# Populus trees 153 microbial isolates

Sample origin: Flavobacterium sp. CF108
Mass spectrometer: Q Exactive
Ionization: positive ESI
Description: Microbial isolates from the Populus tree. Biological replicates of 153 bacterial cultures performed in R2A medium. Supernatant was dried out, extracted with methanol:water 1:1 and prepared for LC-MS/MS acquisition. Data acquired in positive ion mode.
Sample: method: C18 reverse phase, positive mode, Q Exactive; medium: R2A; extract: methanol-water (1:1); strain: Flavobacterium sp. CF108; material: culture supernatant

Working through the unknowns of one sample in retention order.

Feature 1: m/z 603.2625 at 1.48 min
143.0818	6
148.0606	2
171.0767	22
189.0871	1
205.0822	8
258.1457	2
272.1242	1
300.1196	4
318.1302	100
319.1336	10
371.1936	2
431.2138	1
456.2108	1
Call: Assigned ions: 318.1302 C21H17FNO+, 171.0767 C7H11N2O3+. Best ion formula, uncertain: C33H36FN4O6+. (p = 0.53).
Chance of each structure for C33H35FN4O6 [M+H]+: COc1cc(-c2cccc(-c3cccc(NC(=O)c4c[nH]c(=O)n(C)c4=O)c3C)c2C)cc(F)c1CNC1CCOCC1O 0.17; COc1cc(-c2cccc(-c3cccc(NC(=O)c4cn(C)c(=O)n(C)c4=O)c3C)c2C)cc(F)c1CNC1COCC1O 0.07; other 0.76

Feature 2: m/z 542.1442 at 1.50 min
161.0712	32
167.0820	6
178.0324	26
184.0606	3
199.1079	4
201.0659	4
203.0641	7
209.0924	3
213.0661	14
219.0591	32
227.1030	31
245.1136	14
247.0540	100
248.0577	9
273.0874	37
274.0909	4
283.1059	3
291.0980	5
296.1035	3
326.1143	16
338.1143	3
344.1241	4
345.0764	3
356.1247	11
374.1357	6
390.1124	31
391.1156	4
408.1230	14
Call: By mass alone: 167.0820 C8H11N2O2+. Tentative formulas, best first: C22H28N3O11S+ (score 0.12, explains 100%).

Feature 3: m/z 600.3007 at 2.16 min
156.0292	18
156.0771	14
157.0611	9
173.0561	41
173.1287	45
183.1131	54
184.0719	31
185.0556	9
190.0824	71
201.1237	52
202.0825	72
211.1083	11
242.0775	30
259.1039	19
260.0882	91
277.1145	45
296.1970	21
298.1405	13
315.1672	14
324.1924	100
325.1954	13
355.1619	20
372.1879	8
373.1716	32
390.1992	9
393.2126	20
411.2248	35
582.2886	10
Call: By mass alone: 173.1287 C8H17N2O2+, 173.0561 C6H9N2O4+, 157.0611 C6H9N2O3+, 156.0771 C6H10N3O2+, 156.0292 C6H6NO4+.

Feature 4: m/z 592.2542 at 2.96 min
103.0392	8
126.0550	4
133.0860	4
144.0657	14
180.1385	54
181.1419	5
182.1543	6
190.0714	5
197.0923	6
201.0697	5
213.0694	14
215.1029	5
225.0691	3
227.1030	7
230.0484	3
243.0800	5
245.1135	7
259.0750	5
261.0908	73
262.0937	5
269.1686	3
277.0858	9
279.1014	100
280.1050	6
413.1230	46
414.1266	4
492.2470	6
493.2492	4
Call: By mass alone: 144.0657 C6H10NO3+, 103.0392 C4H7O3+.

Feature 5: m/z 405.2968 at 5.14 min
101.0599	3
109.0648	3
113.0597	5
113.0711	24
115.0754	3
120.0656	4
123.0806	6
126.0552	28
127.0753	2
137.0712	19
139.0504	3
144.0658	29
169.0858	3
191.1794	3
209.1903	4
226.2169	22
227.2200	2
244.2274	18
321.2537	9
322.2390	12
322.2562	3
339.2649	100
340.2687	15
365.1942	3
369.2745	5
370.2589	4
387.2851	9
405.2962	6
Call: By mass alone: 144.0658 C6H10NO3+, 137.0712 C7H9N2O+, 126.0552 C6H8NO2+, 123.0806 C8H11O+, 113.0711 C5H9N2O+. Tentative formulas, best first: C20H41N2O6+ (score 0.86, explains 95%). The first would be C20H40N2O6 as [M+H]+.

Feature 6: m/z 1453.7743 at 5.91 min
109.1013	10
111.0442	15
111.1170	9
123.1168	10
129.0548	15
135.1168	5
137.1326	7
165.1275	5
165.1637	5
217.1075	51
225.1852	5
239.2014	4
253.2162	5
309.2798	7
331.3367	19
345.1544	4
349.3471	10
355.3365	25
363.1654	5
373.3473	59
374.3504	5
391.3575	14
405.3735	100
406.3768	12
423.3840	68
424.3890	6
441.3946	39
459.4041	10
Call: By mass alone: 129.0548 C6H9O3+, 123.1168 C9H15+, 111.1170 C8H15+, 111.0442 C6H7O2+, 109.1013 C8H13+.

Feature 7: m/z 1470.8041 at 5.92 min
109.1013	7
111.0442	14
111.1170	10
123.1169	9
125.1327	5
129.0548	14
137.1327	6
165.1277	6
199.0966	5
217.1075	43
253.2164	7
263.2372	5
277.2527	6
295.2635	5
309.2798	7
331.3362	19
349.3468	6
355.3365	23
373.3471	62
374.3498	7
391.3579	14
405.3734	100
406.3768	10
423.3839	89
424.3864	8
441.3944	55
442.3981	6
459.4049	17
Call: By mass alone: 129.0548 C6H9O3+, 123.1169 C9H15+, 111.1170 C8H15+, 111.0442 C6H7O2+, 109.1013 C8H13+.

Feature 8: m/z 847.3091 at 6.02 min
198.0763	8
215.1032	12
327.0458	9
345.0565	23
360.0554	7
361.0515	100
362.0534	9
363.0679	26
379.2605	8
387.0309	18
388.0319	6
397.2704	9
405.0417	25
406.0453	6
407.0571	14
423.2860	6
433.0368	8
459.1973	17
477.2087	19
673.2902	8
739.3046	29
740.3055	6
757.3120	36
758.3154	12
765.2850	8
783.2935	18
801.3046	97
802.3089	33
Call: Precursor loses CH2O2 to 801.3046, CH2O2 + H2O to 783.2935.

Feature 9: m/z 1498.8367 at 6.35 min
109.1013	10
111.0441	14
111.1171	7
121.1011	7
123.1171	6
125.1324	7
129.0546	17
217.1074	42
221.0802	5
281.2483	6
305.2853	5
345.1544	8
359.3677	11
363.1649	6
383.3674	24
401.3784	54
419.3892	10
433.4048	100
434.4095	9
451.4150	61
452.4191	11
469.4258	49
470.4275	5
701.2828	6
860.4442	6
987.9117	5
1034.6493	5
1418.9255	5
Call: By mass alone: 129.0546 C6H9O3+, 121.1011 C9H13+, 111.1171 C8H15+, 111.0441 C6H7O2+, 109.1013 C8H13+.

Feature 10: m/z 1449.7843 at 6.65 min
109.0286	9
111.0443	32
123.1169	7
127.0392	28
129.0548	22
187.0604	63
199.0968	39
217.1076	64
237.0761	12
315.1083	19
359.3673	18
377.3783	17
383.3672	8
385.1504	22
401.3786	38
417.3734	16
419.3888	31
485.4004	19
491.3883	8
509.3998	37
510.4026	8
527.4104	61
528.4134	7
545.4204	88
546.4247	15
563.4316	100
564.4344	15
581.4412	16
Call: Best ion formula, uncertain: C71H109N12O20+. This scan alone may not settle the call. (p = 0.71)

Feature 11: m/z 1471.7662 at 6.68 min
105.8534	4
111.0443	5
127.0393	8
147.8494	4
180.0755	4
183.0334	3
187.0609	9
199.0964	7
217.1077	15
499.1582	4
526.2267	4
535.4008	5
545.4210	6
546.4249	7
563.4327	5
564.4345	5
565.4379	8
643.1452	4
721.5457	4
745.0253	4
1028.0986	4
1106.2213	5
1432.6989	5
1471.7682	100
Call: By mass alone: 127.0393 C6H7O3+, 111.0443 C6H7O2+.

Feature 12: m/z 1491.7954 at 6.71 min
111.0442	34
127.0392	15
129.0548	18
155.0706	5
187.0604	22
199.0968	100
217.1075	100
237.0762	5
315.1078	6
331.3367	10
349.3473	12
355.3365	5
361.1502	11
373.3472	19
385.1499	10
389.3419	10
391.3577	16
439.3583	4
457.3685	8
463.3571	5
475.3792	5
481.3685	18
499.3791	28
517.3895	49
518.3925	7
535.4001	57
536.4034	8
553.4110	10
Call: By mass alone: 129.0548 C6H9O3+, 127.0392 C6H7O3+, 111.0442 C6H7O2+.

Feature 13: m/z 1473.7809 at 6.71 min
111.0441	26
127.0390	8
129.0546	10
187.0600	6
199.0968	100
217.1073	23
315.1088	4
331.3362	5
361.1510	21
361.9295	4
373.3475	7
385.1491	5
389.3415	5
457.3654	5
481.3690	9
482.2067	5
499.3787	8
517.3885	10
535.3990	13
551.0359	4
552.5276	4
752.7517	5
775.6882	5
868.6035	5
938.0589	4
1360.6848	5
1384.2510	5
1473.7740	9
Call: By mass alone: 129.0546 C6H9O3+, 127.0390 C6H7O3+, 111.0441 C6H7O2+.

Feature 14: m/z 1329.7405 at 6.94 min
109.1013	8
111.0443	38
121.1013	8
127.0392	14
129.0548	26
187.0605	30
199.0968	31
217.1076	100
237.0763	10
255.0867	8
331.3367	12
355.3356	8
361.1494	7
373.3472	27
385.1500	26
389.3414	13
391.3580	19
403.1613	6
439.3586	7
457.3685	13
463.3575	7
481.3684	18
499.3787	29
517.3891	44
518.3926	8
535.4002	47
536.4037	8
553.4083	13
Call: Best ion formula, uncertain: C64H113O28+. (p = 0.56)

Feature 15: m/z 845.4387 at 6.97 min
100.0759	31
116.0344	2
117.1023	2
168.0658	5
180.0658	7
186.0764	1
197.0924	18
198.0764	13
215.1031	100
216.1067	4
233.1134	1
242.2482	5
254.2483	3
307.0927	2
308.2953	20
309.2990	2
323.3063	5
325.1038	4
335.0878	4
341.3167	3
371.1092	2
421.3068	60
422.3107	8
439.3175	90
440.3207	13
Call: By mass alone: 168.0658 C8H10NO3+, 100.0759 C5H10NO+.

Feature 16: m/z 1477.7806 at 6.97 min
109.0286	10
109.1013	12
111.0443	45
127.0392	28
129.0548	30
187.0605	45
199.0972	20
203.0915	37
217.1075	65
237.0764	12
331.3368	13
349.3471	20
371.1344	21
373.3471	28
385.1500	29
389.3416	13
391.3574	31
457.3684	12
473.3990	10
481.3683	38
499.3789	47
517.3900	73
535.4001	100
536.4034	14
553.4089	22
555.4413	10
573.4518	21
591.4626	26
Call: By mass alone: 129.0548 C6H9O3+, 127.0392 C6H7O3+, 111.0443 C6H7O2+, 109.1013 C8H13+, 109.0286 C6H5O2+.

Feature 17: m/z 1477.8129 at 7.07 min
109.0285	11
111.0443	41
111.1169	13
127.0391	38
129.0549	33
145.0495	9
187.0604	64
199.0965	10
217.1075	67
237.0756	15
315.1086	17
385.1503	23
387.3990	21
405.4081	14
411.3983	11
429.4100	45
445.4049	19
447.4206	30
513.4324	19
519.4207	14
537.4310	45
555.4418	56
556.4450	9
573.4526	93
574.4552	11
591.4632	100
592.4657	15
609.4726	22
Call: Best ion formula, uncertain: C73H113N12O20+. This scan alone may not settle the call. (p = 0.79)

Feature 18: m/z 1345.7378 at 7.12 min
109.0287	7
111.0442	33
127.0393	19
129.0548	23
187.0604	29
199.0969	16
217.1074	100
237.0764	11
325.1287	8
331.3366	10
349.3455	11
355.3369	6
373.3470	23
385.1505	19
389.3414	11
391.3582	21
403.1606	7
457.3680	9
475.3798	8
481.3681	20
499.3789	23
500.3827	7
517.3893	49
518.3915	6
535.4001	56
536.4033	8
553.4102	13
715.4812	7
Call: By mass alone: 129.0548 C6H9O3+, 127.0393 C6H7O3+, 111.0442 C6H7O2+, 109.0287 C6H5O2+.

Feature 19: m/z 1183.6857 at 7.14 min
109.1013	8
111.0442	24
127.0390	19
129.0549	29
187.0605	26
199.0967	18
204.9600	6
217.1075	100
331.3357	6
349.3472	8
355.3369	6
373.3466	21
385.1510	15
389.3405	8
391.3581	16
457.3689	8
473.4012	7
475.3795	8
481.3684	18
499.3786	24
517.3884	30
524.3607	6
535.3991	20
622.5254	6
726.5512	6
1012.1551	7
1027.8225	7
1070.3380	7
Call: Likely formula C58H102O24 ([M+H]+, ion C58H103O24+). (p = 0.85)

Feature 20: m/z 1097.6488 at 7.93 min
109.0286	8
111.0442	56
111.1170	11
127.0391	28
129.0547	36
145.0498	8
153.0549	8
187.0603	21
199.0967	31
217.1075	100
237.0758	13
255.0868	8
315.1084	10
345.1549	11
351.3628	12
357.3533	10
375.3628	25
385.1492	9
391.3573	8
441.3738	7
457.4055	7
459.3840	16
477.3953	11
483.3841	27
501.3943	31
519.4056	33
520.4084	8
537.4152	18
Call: By mass alone: 145.0498 C6H9O4+, 129.0547 C6H9O3+, 127.0391 C6H7O3+, 111.1170 C8H15+, 111.0442 C6H7O2+.
